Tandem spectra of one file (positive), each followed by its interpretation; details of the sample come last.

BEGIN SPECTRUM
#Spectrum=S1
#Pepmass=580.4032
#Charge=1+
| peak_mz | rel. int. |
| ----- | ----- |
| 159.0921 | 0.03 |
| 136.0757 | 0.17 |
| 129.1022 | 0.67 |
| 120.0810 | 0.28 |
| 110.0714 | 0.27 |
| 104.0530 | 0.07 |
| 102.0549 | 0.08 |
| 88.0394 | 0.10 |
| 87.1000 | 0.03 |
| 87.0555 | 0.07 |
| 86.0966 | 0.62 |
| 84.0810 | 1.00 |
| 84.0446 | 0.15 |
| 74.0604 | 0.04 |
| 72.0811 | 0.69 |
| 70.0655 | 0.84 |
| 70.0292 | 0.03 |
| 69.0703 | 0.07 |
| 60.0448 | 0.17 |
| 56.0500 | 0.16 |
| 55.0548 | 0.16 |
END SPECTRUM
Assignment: Fragments with one fitting formula: 136.0757 C8H10NO+, 129.1022 C6H13N2O+, 120.0810 C8H10N+, 110.0714 C5H8N3+, 102.0549 C4H8NO2+, 88.0394 C3H6NO2+, 87.0555 C3H7N2O+, 86.0966 C5H12N+, 84.0810 C5H10N+, 84.0446 C4H6NO+, 72.0811 C4H10N+, 70.0655 C4H8N+, 69.0703 C5H9+, 60.0448 C2H6NO+, 56.0500 C3H6N+, 55.0548 C4H7+. Commonly read as 136.0757 (tyrosine immonium), 120.0810 (phenylalanine immonium), 110.0714 (histidine immonium), though other structures fit. No confident formula. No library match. Retention time: 193 s.

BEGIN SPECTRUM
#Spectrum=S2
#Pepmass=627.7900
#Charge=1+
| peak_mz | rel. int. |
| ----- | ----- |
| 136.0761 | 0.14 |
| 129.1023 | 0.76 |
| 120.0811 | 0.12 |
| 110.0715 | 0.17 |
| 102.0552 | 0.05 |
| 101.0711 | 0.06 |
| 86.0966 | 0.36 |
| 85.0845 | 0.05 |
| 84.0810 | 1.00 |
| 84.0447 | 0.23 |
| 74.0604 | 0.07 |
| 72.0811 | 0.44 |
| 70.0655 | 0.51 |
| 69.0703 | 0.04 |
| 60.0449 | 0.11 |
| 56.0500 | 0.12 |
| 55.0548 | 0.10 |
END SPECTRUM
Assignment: Fragments with one fitting formula: 136.0761 C8H10NO+, 129.1023 C6H13N2O+, 120.0811 C8H10N+, 110.0715 C5H8N3+, 101.0711 C4H9N2O+, 86.0966 C5H12N+, 84.0810 C5H10N+, 84.0447 C4H6NO+, 74.0604 C3H8NO+, 72.0811 C4H10N+, 70.0655 C4H8N+, 60.0449 C2H6NO+, 56.0500 C3H6N+, 55.0548 C4H7+. Commonly read as 110.0715 (histidine immonium), 86.0966 (leucine or isoleucine immonium), 84.0810 (lysine or pipecolate immonium), though other structures fit. No confident formula. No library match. Retention time: 195 s.

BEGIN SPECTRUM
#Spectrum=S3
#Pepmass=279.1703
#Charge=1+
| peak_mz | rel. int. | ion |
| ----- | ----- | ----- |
| 279.1694 | 0.08 | C15H23N2O3+ (precursor) |
| 166.0865 | 0.11 | C9H12NO2+ |
| 120.0809 | 0.71 | C8H10N+ |
| 86.0966 | 1.00 | C5H12N+ |
END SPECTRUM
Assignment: Tentatively H-Leu-Phe-OH, CC(C)CC(N)C(=O)NC(Cc1ccccc1)C(=O)O or a related isomer (C15H22N2O3, [M+H]+). Likely class: Carboxylic acids and derivatives. Confidence 0.53. Retention time: 165 s.
Possible structures for C15H22N2O3 [M+H]+ (probability): H-Leu-Phe-OH, CC(C)CC(N)C(=O)NC(Cc1ccccc1)C(=O)O 0.53; H-Ile-Phe, CCC(C)C(N)C(=O)NC(Cc1ccccc1)C(=O)O 0.06; something else 0.41

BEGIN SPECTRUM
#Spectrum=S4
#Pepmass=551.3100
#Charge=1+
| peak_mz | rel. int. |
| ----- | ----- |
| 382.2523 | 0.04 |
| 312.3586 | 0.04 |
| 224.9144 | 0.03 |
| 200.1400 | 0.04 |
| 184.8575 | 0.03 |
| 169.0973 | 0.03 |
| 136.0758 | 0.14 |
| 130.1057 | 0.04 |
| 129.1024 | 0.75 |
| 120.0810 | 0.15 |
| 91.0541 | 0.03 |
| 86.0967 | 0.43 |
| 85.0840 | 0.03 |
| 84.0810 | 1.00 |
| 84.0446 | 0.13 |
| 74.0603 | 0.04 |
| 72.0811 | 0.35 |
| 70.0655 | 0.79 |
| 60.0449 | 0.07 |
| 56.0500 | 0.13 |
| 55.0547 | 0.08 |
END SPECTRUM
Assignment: Fragments with one fitting formula: 136.0758 C8H10NO+, 129.1024 C6H13N2O+, 120.0810 C8H10N+, 86.0967 C5H12N+, 84.0810 C5H10N+, 84.0446 C4H6NO+, 72.0811 C4H10N+, 70.0655 C4H8N+, 60.0449 C2H6NO+, 56.0500 C3H6N+, 55.0547 C4H7+. Commonly read as 120.0810 (phenylalanine immonium), 86.0967 (leucine or isoleucine immonium), 84.0810 (lysine or pipecolate immonium), though other structures fit. No confident formula. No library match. Retention time: 215 s.

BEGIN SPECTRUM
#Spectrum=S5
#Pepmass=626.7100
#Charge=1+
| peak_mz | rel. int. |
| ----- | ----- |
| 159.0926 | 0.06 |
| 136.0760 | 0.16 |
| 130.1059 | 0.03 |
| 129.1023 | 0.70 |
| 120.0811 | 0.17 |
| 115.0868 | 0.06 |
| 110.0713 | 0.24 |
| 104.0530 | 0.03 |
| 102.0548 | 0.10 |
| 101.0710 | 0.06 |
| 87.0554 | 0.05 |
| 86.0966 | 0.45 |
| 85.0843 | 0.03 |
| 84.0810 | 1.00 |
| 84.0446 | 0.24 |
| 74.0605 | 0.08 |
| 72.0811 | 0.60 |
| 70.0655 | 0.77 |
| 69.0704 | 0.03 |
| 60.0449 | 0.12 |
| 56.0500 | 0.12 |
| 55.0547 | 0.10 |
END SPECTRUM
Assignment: Fragments with one fitting formula: 136.0760 C8H10NO+, 129.1023 C6H13N2O+, 120.0811 C8H10N+, 115.0868 C5H11N2O+, 110.0713 C5H8N3+, 102.0548 C4H8NO2+, 101.0710 C4H9N2O+, 87.0554 C3H7N2O+, 86.0966 C5H12N+, 84.0810 C5H10N+, 84.0446 C4H6NO+, 74.0605 C3H8NO+, 72.0811 C4H10N+, 70.0655 C4H8N+, 60.0449 C2H6NO+, 56.0500 C3H6N+, 55.0547 C4H7+. Commonly read as 136.0760 (tyrosine immonium), 120.0811 (phenylalanine immonium), 110.0713 (histidine immonium), though other structures fit. No confident formula. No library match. Retention time: 195 s.

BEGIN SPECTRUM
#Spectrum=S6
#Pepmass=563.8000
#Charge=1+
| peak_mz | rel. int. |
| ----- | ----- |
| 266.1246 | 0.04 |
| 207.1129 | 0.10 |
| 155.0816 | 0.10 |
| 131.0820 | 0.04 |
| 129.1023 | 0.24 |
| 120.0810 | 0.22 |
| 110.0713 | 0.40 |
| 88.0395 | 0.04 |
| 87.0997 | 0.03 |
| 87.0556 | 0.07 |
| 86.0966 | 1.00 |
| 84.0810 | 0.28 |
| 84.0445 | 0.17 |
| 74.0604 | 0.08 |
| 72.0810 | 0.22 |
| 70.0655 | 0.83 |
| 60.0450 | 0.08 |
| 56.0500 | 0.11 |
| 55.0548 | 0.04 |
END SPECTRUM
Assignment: Fragments with one fitting formula: 155.0816 C7H11N2O2+, 129.1023 C6H13N2O+, 120.0810 C8H10N+, 110.0713 C5H8N3+, 87.0556 C3H7N2O+, 86.0966 C5H12N+, 84.0810 C5H10N+, 84.0445 C4H6NO+, 74.0604 C3H8NO+, 72.0810 C4H10N+, 70.0655 C4H8N+, 60.0450 C2H6NO+, 56.0500 C3H6N+. Commonly read as 120.0810 (phenylalanine immonium), 110.0713 (histidine immonium), 86.0966 (leucine or isoleucine immonium), though other structures fit. No confident formula. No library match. Retention time: 210 s.

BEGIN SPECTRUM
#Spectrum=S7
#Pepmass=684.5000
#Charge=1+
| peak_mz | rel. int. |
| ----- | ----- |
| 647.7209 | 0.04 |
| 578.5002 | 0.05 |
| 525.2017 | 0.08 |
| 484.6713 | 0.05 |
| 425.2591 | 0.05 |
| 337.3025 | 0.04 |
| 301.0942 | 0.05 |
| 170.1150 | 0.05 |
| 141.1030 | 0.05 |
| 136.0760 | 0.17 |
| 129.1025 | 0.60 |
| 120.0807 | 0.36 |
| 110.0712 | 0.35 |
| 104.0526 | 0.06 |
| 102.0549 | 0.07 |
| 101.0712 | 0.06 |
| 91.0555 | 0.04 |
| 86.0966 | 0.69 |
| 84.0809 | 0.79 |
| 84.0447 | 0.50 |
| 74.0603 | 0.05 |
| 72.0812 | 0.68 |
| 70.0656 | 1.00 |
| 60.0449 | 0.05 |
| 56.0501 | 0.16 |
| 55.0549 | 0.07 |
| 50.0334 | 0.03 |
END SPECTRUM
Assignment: Fragments with one fitting formula: 136.0760 C8H10NO+, 129.1025 C6H13N2O+, 120.0807 C8H10N+, 110.0712 C5H8N3+, 102.0549 C4H8NO2+, 101.0712 C4H9N2O+, 86.0966 C5H12N+, 84.0809 C5H10N+, 84.0447 C4H6NO+, 72.0812 C4H10N+, 70.0656 C4H8N+, 60.0449 C2H6NO+, 56.0501 C3H6N+, 55.0549 C4H7+. Commonly read as 136.0760 (tyrosine immonium), 120.0807 (phenylalanine immonium), 110.0712 (histidine immonium), though other structures fit. No confident formula. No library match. Retention time: 208 s.

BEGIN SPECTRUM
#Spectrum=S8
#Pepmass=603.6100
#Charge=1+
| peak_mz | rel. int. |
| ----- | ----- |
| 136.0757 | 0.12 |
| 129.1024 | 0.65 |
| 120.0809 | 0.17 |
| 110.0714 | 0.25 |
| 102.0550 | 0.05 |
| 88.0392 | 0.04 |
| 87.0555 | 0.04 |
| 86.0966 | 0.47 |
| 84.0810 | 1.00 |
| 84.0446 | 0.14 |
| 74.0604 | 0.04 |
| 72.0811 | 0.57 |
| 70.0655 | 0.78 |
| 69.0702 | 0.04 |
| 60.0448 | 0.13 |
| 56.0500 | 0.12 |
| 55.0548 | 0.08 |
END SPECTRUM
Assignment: Fragments with one fitting formula: 136.0757 C8H10NO+, 129.1024 C6H13N2O+, 120.0809 C8H10N+, 110.0714 C5H8N3+, 86.0966 C5H12N+, 84.0810 C5H10N+, 84.0446 C4H6NO+, 72.0811 C4H10N+, 70.0655 C4H8N+, 60.0448 C2H6NO+, 56.0500 C3H6N+, 55.0548 C4H7+. Commonly read as 120.0809 (phenylalanine immonium), 110.0714 (histidine immonium), 86.0966 (leucine or isoleucine immonium), though other structures fit. No confident formula. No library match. Retention time: 194 s.

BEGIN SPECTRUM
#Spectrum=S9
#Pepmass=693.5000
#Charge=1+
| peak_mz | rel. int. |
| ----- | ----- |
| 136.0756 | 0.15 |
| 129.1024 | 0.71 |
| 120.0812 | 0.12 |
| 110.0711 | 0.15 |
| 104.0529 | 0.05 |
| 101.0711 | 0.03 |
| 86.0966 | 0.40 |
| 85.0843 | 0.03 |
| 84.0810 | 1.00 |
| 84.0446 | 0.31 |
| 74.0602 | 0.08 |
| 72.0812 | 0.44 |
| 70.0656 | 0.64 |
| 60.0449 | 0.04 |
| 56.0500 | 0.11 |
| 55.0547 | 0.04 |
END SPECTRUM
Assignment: Fragments with one fitting formula: 136.0756 C8H10NO+, 129.1024 C6H13N2O+, 120.0812 C8H10N+, 110.0711 C5H8N3+, 86.0966 C5H12N+, 84.0810 C5H10N+, 84.0446 C4H6NO+, 74.0602 C3H8NO+, 72.0812 C4H10N+, 70.0656 C4H8N+, 56.0500 C3H6N+. Commonly read as 136.0756 (tyrosine immonium), 110.0711 (histidine immonium), 86.0966 (leucine or isoleucine immonium), though other structures fit. No confident formula. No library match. Retention time: 198 s.

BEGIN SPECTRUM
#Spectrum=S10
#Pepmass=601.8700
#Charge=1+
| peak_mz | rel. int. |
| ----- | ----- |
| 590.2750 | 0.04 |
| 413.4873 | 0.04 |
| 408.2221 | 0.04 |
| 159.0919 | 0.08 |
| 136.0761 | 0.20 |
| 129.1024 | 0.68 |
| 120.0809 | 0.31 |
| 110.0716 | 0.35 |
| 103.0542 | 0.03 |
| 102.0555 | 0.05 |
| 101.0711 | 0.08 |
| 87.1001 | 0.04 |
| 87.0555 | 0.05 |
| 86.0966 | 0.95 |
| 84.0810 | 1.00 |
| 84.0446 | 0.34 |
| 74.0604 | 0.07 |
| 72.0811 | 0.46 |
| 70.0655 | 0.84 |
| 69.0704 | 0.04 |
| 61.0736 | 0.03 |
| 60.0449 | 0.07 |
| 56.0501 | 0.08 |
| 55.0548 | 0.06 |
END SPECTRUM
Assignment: Fragments with one fitting formula: 159.0919 C10H11N2+, 136.0761 C8H10NO+, 129.1024 C6H13N2O+, 120.0809 C8H10N+, 101.0711 C4H9N2O+, 86.0966 C5H12N+, 84.0810 C5H10N+, 84.0446 C4H6NO+, 74.0604 C3H8NO+, 72.0811 C4H10N+, 70.0655 C4H8N+, 60.0449 C2H6NO+, 56.0501 C3H6N+, 55.0548 C4H7+. Commonly read as 136.0761 (tyrosine immonium), 120.0809 (phenylalanine immonium), 86.0966 (leucine or isoleucine immonium), though other structures fit. No confident formula. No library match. Retention time: 214 s.

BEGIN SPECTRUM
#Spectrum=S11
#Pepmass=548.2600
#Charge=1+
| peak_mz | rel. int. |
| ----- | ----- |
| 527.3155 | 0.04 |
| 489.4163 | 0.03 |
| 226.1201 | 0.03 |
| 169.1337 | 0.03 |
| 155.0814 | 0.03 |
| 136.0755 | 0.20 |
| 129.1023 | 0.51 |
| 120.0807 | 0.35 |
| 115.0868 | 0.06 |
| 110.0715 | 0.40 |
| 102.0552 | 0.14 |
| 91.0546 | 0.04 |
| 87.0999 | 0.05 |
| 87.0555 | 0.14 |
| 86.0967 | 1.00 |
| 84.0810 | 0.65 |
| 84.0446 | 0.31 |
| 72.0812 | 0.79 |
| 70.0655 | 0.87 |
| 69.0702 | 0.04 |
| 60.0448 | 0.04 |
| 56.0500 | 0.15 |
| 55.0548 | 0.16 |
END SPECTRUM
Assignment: Fragments with one fitting formula: 129.1023 C6H13N2O+, 120.0807 C8H10N+, 115.0868 C5H11N2O+, 110.0715 C5H8N3+, 102.0552 C4H8NO2+, 87.0555 C3H7N2O+, 86.0967 C5H12N+, 84.0810 C5H10N+, 84.0446 C4H6NO+, 72.0812 C4H10N+, 70.0655 C4H8N+, 56.0500 C3H6N+, 55.0548 C4H7+. Commonly read as 120.0807 (phenylalanine immonium), 110.0715 (histidine immonium), 86.0967 (leucine or isoleucine immonium), though other structures fit. Formula candidates: C27H38N3O9+, score 0.16. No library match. Retention time: 209 s.

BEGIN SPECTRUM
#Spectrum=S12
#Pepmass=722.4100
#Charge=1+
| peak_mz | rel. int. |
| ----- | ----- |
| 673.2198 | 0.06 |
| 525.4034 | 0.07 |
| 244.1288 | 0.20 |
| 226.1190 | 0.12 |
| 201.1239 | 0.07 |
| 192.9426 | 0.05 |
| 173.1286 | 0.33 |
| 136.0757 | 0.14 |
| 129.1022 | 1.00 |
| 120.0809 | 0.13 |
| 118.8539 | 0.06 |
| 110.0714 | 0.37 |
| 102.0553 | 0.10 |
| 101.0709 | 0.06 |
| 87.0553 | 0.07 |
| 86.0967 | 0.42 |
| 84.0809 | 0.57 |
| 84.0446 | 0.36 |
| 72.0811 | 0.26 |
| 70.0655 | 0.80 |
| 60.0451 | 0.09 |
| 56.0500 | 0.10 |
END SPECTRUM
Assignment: Fragments with one fitting formula: 173.1286 C8H17N2O2+, 136.0757 C8H10NO+, 129.1022 C6H13N2O+, 120.0809 C8H10N+, 110.0714 C5H8N3+, 102.0553 C4H8NO2+, 101.0709 C4H9N2O+, 87.0553 C3H7N2O+, 86.0967 C5H12N+, 84.0809 C5H10N+, 84.0446 C4H6NO+, 72.0811 C4H10N+, 70.0655 C4H8N+, 60.0451 C2H6NO+, 56.0500 C3H6N+. Commonly read as 110.0714 (histidine immonium), 86.0967 (leucine or isoleucine immonium), 84.0809 (lysine or pipecolate immonium), though other structures fit. No confident formula. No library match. Retention time: 188 s.

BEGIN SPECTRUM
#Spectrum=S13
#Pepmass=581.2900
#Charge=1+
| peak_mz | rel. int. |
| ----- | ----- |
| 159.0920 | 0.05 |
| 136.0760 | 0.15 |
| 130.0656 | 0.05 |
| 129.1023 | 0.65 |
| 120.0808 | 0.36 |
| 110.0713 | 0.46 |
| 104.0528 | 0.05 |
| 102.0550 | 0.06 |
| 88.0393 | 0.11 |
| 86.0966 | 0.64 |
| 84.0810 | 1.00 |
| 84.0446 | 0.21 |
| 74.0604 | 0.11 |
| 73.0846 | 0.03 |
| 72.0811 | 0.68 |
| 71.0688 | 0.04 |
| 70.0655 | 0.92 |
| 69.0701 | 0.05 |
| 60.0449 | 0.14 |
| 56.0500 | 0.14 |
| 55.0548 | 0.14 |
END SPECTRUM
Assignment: Fragments with one fitting formula: 136.0760 C8H10NO+, 129.1023 C6H13N2O+, 120.0808 C8H10N+, 110.0713 C5H8N3+, 102.0550 C4H8NO2+, 88.0393 C3H6NO2+, 86.0966 C5H12N+, 84.0810 C5H10N+, 84.0446 C4H6NO+, 74.0604 C3H8NO+, 72.0811 C4H10N+, 70.0655 C4H8N+, 60.0449 C2H6NO+, 56.0500 C3H6N+, 55.0548 C4H7+. Commonly read as 136.0760 (tyrosine immonium), 120.0808 (phenylalanine immonium), 110.0713 (histidine immonium), though other structures fit. No confident formula. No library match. Retention time: 194 s.

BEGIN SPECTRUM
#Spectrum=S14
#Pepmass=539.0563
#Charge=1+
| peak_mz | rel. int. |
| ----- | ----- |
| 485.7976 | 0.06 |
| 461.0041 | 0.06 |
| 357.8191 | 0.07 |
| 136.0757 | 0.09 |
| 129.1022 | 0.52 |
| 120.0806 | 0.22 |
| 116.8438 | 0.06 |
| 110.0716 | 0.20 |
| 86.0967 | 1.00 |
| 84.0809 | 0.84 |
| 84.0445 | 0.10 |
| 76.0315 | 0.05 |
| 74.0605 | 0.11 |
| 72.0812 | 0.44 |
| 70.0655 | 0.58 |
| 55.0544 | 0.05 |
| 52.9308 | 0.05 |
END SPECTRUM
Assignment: Fragments with one fitting formula: 136.0757 C8H10NO+, 129.1022 C6H13N2O+, 120.0806 C8H10N+, 86.0967 C5H12N+, 84.0809 C5H10N+, 84.0445 C4H6NO+, 74.0605 C3H8NO+, 72.0812 C4H10N+, 70.0655 C4H8N+. Commonly read as 120.0806 (phenylalanine immonium), 86.0967 (leucine or isoleucine immonium), 84.0809 (lysine or pipecolate immonium), though other structures fit. No confident formula. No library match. Retention time: 204 s.

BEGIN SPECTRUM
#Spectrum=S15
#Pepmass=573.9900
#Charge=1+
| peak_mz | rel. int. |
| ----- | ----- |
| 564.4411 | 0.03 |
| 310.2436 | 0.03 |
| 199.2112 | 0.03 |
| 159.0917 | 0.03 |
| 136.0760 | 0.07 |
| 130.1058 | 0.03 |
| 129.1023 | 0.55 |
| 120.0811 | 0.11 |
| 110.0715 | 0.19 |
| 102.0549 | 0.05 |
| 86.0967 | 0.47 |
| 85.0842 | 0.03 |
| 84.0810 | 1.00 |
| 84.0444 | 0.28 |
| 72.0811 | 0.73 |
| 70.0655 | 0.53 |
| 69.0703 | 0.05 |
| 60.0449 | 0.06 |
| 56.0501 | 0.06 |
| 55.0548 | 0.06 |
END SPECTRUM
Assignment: Fragments with one fitting formula: 136.0760 C8H10NO+, 129.1023 C6H13N2O+, 120.0811 C8H10N+, 110.0715 C5H8N3+, 102.0549 C4H8NO2+, 86.0967 C5H12N+, 84.0810 C5H10N+, 84.0444 C4H6NO+, 72.0811 C4H10N+, 70.0655 C4H8N+, 69.0703 C5H9+, 60.0449 C2H6NO+, 56.0501 C3H6N+, 55.0548 C4H7+. Commonly read as 110.0715 (histidine immonium), 86.0967 (leucine or isoleucine immonium), 84.0810 (lysine or pipecolate immonium), though other structures fit. No confident formula. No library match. Retention time: 197 s.

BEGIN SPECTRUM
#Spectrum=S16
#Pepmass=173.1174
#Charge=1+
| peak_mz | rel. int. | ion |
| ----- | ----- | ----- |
| 173.1176 | 0.44 | C9H17O3+ (precursor) |
| 153.1936 | 0.04 |  |
| 150.0142 | 0.45 |  |
| 149.9782 | 0.05 |  |
| 149.9407 | 0.17 |  |
| 132.0808 | 0.07 |  |
| 132.0039 | 0.09 |  |
| 131.9297 | 0.04 |  |
| 122.0193 | 0.24 |  |
| 117.0912 | 0.33 | C6H13O2+ |
| 101.0513 | 0.04 |  |
| 99.0806 | 0.57 | C6H11O+ |
| 90.9037 | 0.06 |  |
| 89.0706 | 0.04 |  |
| 89.0596 | 0.07 | C4H9O2+ |
| 82.0613 | 0.04 |  |
| 71.0859 | 1.00 | C5H11+ |
| 57.0340 | 0.34 | C3H5O+ |
END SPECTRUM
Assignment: Tentative composition C9H17O3+. This spectrum alone may not be enough to confirm it. Confidence 0.71. Retention time: 204 s.
Possible structures (probability): [(2R)-2,3-dihydroxypropyl] hexanoate, CCCCCC(=O)OCC(O)CO as [M+H-H2O]+ 0.18; oxiran-2-ylmethyl hexanoate, CCCCCC(=O)OCC1CO1 as [M+H]+ 0.05; something else 0.77

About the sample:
Source: Mus musculus
Instrument: Q Exactive
Preparation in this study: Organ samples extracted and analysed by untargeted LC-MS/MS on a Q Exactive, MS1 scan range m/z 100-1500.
Material: thymus
Sex: female
Project: ABX 3D Mouse Plates 22-28
